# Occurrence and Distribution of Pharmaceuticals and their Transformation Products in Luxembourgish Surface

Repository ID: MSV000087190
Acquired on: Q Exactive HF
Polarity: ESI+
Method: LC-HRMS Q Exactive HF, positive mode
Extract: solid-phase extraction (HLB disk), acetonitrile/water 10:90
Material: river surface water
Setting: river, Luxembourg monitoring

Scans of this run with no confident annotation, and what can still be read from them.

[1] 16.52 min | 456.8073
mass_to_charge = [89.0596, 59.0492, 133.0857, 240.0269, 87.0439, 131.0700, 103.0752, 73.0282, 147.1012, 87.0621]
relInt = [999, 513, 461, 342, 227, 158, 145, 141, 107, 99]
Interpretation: Low-mass fragments fit 89.0596 C4H9O2+, 87.0439 C4H7O2+, 73.0282 C3H5O2+, 59.0492 C3H7O+. Often a marker: 89.0596 (polyethylene glycol unit); isomers are possible.

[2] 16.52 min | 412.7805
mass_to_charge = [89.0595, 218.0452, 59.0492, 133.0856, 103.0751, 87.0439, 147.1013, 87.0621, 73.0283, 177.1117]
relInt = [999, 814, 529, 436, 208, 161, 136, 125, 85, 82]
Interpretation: Low-mass fragments fit 89.0595 C4H9O2+, 87.0439 C4H7O2+, 73.0283 C3H5O2+, 59.0492 C3H7O+. Often a marker: 89.0595 (polyethylene glycol unit); isomers are possible.

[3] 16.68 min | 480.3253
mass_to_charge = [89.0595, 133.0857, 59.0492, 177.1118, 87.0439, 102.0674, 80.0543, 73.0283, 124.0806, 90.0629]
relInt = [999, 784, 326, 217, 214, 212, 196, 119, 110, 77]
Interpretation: Low-mass fragments fit 89.0595 C4H9O2+, 87.0439 C4H7O2+, 73.0283 C3H5O2+, 59.0492 C3H7O+. Often a marker: 89.0595 (polyethylene glycol unit); isomers are possible.

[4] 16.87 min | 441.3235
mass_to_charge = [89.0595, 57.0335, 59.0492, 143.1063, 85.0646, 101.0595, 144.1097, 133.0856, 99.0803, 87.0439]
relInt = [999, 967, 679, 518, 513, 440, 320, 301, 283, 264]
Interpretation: C21H46NO8+; most likely C21H42O8 as [M+NH4]+. No structure assigned. What was isolated is the M+1 isotope of that ion. (p = 0.82)

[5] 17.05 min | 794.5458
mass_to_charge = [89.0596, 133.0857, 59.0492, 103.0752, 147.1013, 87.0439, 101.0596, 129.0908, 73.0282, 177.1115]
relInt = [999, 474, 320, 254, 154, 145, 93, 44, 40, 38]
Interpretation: Low-mass fragments fit 89.0596 C4H9O2+, 87.0439 C4H7O2+, 59.0492 C3H7O+. Often a marker: 89.0596 (polyethylene glycol unit); isomers are possible.

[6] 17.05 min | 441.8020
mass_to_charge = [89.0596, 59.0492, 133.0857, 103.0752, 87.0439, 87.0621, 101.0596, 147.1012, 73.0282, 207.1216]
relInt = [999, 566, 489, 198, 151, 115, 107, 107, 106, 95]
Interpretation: Low-mass fragments fit 89.0596 C4H9O2+, 87.0439 C4H7O2+, 73.0282 C3H5O2+, 59.0492 C3H7O+. Often a marker: 89.0596 (polyethylene glycol unit); isomers are possible.

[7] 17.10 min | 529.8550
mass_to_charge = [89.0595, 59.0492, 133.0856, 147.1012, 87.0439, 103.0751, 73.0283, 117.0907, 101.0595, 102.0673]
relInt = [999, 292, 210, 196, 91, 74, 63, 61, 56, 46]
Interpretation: Low-mass fragments fit 89.0595 C4H9O2+, 87.0439 C4H7O2+, 73.0283 C3H5O2+, 59.0492 C3H7O+. Often a marker: 89.0595 (polyethylene glycol unit); isomers are possible.

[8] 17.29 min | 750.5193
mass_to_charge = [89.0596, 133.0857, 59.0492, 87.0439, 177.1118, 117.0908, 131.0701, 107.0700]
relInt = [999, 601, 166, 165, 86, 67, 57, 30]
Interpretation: Low-mass fragments fit 89.0596 C4H9O2+, 87.0439 C4H7O2+, 59.0492 C3H7O+. Often a marker: 89.0596 (polyethylene glycol unit); isomers are possible.

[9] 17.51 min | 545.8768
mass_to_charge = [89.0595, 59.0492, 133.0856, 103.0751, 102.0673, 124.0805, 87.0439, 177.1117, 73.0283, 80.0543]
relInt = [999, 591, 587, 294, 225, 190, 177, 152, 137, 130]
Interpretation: Low-mass fragments fit 89.0595 C4H9O2+, 87.0439 C4H7O2+, 73.0283 C3H5O2+, 59.0492 C3H7O+. Often a marker: 89.0595 (polyethylene glycol unit); isomers are possible.

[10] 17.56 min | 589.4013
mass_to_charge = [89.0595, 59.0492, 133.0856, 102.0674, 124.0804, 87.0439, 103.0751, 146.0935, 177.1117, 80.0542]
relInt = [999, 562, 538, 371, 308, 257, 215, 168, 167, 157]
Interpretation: Low-mass fragments fit 89.0595 C4H9O2+, 87.0439 C4H7O2+, 59.0492 C3H7O+. Often a marker: 89.0595 (polyethylene glycol unit); isomers are possible.

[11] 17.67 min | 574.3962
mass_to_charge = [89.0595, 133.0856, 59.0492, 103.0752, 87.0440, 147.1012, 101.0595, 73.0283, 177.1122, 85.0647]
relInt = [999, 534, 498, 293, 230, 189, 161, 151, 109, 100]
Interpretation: Low-mass fragments fit 89.0595 C4H9O2+, 87.0440 C4H7O2+, 73.0283 C3H5O2+, 59.0492 C3H7O+. Often a marker: 89.0595 (polyethylene glycol unit); isomers are possible. Ranked ion formulas (unconfirmed): C30H56NO9+ (score 0.11, explains 87%).

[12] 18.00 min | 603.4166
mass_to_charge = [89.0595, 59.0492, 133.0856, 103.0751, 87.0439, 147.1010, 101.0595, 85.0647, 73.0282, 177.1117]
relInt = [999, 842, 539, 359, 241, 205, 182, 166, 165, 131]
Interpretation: Low-mass fragments fit 89.0595 C4H9O2+, 87.0439 C4H7O2+, 73.0282 C3H5O2+, 59.0492 C3H7O+. Often a marker: 89.0595 (polyethylene glycol unit); isomers are possible.

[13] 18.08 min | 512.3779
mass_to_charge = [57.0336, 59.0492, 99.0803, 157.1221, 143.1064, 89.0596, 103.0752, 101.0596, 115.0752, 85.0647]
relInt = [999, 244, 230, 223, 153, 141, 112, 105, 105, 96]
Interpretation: C25H54NO9+; most likely C25H50O9 as [M+NH4]+. No structure assigned. (p = 0.84).
Annotated peaks: 157.1221 = C9H17O2+ | 143.1064 = C8H15O2+ | 115.0752 = C6H11O2+ | 103.0752 = C5H11O2+ | 101.0596 = C5H9O2+ | 99.0803 = C6H11O+ | 89.0596 = C4H9O2+ | 85.0647 = C5H9O+ | 59.0492 = C3H7O+ | 57.0336 = C3H5O+

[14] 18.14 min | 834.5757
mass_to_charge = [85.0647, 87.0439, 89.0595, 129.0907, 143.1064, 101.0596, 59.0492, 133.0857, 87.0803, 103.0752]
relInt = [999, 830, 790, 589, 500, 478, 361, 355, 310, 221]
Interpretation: Low-mass fragments fit 89.0595 C4H9O2+, 87.0439 C4H7O2+, 59.0492 C3H7O+. Often a marker: 89.0595 (polyethylene glycol unit); isomers are possible.

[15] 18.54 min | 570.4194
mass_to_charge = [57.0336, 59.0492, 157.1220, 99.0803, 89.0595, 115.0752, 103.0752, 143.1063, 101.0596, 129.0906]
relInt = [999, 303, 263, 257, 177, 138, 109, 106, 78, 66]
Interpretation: C28H60NO10+; most likely C28H56O10 as [M+NH4]+. No structure assigned. (p = 0.89).
Annotated peaks: 157.1220 = C9H17O2+ | 143.1063 = C8H15O2+ | 129.0906 = C7H13O2+ | 115.0752 = C6H11O2+ | 103.0752 = C5H11O2+ | 101.0596 = C5H9O2+ | 99.0803 = C6H11O+ | 89.0595 = C4H9O2+ | 59.0492 = C3H7O+ | 57.0336 = C3H5O+

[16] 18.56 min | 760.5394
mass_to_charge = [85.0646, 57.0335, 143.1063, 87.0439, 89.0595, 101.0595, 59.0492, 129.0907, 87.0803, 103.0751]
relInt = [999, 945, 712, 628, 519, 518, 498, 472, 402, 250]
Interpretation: Tentative composition C37H78NO14+. A better scan would help confirm this. (p = 0.64).
Annotated peaks: 143.1063 = C8H15O2+ | 129.0907 = C7H13O2+ | 103.0751 = C5H11O2+ | 101.0595 = C5H9O2+ | 89.0595 = C4H9O2+ | 87.0803 = C5H11O+ | 87.0439 = C4H7O2+ | 85.0646 = C5H9O+ | 59.0492 = C3H7O+ | 57.0335 = C3H5O+

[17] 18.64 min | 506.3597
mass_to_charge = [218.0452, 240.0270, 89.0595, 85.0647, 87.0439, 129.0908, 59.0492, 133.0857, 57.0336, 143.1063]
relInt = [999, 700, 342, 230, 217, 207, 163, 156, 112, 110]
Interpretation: Low-mass fragments fit 89.0595 C4H9O2+, 87.0439 C4H7O2+, 59.0492 C3H7O+, 57.0336 C3H5O+. Often a marker: 89.0595 (polyethylene glycol unit); isomers are possible.

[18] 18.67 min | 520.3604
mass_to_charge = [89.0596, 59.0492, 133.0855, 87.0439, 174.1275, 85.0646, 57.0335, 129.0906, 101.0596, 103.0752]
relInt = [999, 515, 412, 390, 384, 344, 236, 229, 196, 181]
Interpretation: Low-mass fragments fit 174.1275 C12H16N+, 89.0596 C4H9O2+, 87.0439 C4H7O2+, 59.0492 C3H7O+, 57.0335 C3H5O+. Often a marker: 89.0596 (polyethylene glycol unit); isomers are possible. Ranked ion formulas (unconfirmed): C30H50NO6+ (score 0.33, explains 100%).

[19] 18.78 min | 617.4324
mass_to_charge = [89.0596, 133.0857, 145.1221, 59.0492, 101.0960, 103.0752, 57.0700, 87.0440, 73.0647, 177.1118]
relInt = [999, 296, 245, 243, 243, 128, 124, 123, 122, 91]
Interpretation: Low-mass fragments fit 89.0596 C4H9O2+, 87.0440 C4H7O2+, 59.0492 C3H7O+, 57.0700 C4H9+. Often a marker: 89.0596 (polyethylene glycol unit); isomers are possible.

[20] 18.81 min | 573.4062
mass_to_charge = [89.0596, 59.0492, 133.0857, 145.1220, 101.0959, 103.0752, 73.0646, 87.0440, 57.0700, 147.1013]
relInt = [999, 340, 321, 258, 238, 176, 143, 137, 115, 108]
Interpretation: Low-mass fragments fit 89.0596 C4H9O2+, 87.0440 C4H7O2+, 59.0492 C3H7O+, 57.0700 C4H9+. Often a marker: 89.0596 (polyethylene glycol unit); isomers are possible.

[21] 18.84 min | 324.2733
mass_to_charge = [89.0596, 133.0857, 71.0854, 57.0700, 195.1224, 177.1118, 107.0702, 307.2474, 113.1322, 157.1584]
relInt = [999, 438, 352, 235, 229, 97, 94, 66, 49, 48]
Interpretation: [M+NH4]+ of C16H34O5; best candidate, uncertain: CCCCCCCCOCCOCCOCCOCCO. Likely class: Organooxygen compounds. (p = 0.63).
Ranked candidates for C16H34O5 [M+NH4]+: CCCCCCCCOCCOCCOCCOCCO: 63% | none of these: 37%
Annotated peaks: 307.2474 = C16H35O5+ (NH3 lost) | 195.1224 = C8H19O5+ (C8H19N lost) | 177.1118 = C8H17O4+ (C8H21NO lost) | 157.1584 = C10H21O+ (C6H17NO4 lost) | 133.0857 = C6H13O3+ (C10H25NO2 lost) | 113.1322 = C8H17+ | 107.0702 = C4H11O3+ | 89.0596 = C4H9O2+ | 71.0854 = C5H11+ | 57.0700 = C4H9+

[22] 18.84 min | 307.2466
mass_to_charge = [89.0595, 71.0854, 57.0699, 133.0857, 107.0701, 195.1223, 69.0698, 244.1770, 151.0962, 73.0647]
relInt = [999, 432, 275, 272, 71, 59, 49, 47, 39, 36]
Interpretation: [M+H]+ of C16H34O5, probably CCCCCCCCOCCOCCOCCOCCO. Likely class: Organooxygen compounds. (p = 0.82).
Ranked candidates for C16H34O5 [M+H]+: CCCCCCCCOCCOCCOCCOCCO: 82% | none of these: 18%
Annotated peaks: 195.1223 = C8H19O5+ (*OCCOCCOCCOCCO) | 133.0857 = C6H13O3+ (*CCOCCOCCO) | 107.0701 = C4H11O3+ (*OCCOCCO) | 89.0595 = C4H9O2+ (*CCOCCO) | 71.0854 = C5H11+ (*CCCCC) | 69.0698 = C5H9+ | 57.0699 = C4H9+ (*CCCC)

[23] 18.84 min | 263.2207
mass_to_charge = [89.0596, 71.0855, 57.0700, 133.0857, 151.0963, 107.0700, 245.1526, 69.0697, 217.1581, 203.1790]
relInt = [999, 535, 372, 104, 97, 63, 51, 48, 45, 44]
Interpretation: [M+H]+ of C14H30O4; best candidate, uncertain: 2-[2-(2-octoxyethoxy)ethoxy]ethanol, CCCCCCCCOCCOCCOCCO. Likely class: Organooxygen compounds. (p = 0.69).
Ranked candidates for C14H30O4 [M+H]+: 2-[2-(2-octoxyethoxy)ethoxy]ethanol, CCCCCCCCOCCOCCOCCO: 69% | 2-[2-[2-(2-ethylhexoxy)ethoxy]ethoxy]ethanol, CCCCC(CC)COCCOCCOCCO: 4% | none of these: 27%
Annotated peaks: 151.0963 = C6H15O4+ (C8H16 lost) | 107.0700 = C4H11O3+ (C10H20O lost) | 71.0855 = C5H11+ (C9H20O4 lost) | 69.0697 = C5H9+ (C9H22O4 lost) | 57.0700 = C4H9+

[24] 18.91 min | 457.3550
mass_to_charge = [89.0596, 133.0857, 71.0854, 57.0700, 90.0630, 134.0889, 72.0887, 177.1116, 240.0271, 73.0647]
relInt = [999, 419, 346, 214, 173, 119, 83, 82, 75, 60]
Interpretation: C22H50NO8+; most likely C22H46O8 as [M+NH4]+. No structure assigned. Likely class: Organooxygen compounds. What was isolated is the M+1 isotope of that ion. (p = 0.86)

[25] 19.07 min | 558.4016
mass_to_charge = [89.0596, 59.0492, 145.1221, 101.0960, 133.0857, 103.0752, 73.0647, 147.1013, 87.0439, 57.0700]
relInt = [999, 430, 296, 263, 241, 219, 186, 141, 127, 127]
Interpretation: Low-mass fragments fit 89.0596 C4H9O2+, 87.0439 C4H7O2+, 59.0492 C3H7O+, 57.0700 C4H9+. Often a marker: 89.0596 (polyethylene glycol unit); isomers are possible. Ranked ion formulas (unconfirmed): C30H56NO8+ (score 0.16, explains 100%).

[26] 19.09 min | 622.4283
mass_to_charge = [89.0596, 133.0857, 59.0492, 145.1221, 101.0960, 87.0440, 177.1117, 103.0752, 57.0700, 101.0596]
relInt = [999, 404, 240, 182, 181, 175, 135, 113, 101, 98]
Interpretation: Low-mass fragments fit 101.0960 C6H13O+, 101.0596 C5H9O2+, 89.0596 C4H9O2+, 87.0440 C4H7O2+, 59.0492 C3H7O+, 57.0700 C4H9+. Often a marker: 89.0596 (polyethylene glycol unit); isomers are possible. Ranked ion formulas (unconfirmed): C35H60NO8+ (score 0.38, explains 100%).

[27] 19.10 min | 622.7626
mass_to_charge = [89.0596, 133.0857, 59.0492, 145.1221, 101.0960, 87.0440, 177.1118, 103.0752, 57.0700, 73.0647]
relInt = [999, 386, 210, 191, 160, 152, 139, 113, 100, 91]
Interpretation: Low-mass fragments fit 89.0596 C4H9O2+, 87.0440 C4H7O2+, 59.0492 C3H7O+, 57.0700 C4H9+. Often a marker: 89.0596 (polyethylene glycol unit); isomers are possible.

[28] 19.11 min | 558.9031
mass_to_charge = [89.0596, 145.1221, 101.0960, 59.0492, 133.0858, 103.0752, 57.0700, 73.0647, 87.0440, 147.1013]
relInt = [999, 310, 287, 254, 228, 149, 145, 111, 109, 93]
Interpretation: Low-mass fragments fit 101.0960 C6H13O+, 89.0596 C4H9O2+, 87.0440 C4H7O2+, 59.0492 C3H7O+, 57.0700 C4H9+. Often a marker: 89.0596 (polyethylene glycol unit); isomers are possible.

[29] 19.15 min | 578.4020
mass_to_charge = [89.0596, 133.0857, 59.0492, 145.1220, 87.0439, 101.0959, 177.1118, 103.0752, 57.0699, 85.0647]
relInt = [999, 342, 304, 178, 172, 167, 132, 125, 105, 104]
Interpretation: Low-mass fragments fit 89.0596 C4H9O2+, 87.0439 C4H7O2+, 59.0492 C3H7O+, 57.0699 C4H9+. Often a marker: 89.0596 (polyethylene glycol unit); isomers are possible. Ranked ion formulas (unconfirmed): C33H56NO7+ (score 0.32, explains 100%).

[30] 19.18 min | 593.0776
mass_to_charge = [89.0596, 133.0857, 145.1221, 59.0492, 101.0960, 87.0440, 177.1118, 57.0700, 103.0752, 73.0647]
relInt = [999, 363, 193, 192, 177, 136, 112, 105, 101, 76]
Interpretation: Ranked ion formulas (unconfirmed): C25H21O17+ (score 0.54, explains 100%). If C25H21O17+: assigned ions: 103.0752 C5H11O2+, 89.0596 C4H9O2+, 87.0440 C4H7O2+, 73.0647 C4H9O+, 59.0492 C3H7O+, 57.0700 C4H9+.

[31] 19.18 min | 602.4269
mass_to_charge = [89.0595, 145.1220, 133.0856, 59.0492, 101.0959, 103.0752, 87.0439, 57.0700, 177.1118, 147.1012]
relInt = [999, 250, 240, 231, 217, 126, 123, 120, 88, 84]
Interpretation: Low-mass fragments fit 89.0595 C4H9O2+, 87.0439 C4H7O2+, 59.0492 C3H7O+, 57.0700 C4H9+. Often a marker: 89.0595 (polyethylene glycol unit); isomers are possible. Ranked ion formulas (unconfirmed): C32H60NO9+ (score 0.31, explains 100%).

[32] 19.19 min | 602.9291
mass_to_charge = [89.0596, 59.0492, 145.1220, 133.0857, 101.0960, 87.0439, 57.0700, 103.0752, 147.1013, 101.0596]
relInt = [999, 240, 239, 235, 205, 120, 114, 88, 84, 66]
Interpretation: Low-mass fragments fit 89.0596 C4H9O2+, 87.0439 C4H7O2+, 59.0492 C3H7O+, 57.0700 C4H9+. Often a marker: 89.0596 (polyethylene glycol unit); isomers are possible.

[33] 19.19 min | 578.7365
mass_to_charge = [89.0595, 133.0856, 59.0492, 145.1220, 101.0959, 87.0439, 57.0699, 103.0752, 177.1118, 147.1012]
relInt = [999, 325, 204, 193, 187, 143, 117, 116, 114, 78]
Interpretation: Low-mass fragments fit 89.0595 C4H9O2+, 87.0439 C4H7O2+, 59.0492 C3H7O+, 57.0699 C4H9+. Often a marker: 89.0595 (polyethylene glycol unit); isomers are possible.

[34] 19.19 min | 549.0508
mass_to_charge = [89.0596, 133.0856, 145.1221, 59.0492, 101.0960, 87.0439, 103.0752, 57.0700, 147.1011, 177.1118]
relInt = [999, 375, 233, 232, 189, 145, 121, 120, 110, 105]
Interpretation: Low-mass fragments fit 89.0596 C4H9O2+, 87.0439 C4H7O2+, 59.0492 C3H7O+, 57.0700 C4H9+. Often a marker: 89.0596 (polyethylene glycol unit); isomers are possible. Ranked ion formulas (unconfirmed): C15H23N2O16P2+ (score 0.14, explains 100%).
